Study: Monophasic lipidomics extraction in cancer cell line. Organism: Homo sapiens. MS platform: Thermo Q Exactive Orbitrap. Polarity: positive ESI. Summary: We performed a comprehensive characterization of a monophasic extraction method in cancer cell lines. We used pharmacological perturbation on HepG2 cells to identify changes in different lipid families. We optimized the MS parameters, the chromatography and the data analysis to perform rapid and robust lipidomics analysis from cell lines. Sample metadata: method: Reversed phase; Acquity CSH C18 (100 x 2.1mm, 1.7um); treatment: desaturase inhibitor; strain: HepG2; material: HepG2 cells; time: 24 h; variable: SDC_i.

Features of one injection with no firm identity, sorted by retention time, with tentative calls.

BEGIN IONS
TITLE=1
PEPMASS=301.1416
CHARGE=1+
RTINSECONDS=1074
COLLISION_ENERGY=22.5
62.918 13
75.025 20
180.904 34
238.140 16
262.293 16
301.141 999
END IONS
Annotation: Ion formula C16H22NaO4+; adduct and structure open. This ion alone may not settle the call.

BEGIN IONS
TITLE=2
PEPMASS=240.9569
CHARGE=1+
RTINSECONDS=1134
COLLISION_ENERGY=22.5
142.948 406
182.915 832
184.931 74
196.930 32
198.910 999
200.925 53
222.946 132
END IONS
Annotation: Reads as inorganic or metal-containing ion.

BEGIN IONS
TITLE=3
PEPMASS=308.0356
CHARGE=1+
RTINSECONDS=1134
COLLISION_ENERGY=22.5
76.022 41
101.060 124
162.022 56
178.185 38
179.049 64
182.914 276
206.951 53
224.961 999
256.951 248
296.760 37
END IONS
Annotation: Reads as inorganic or metal-containing ion.
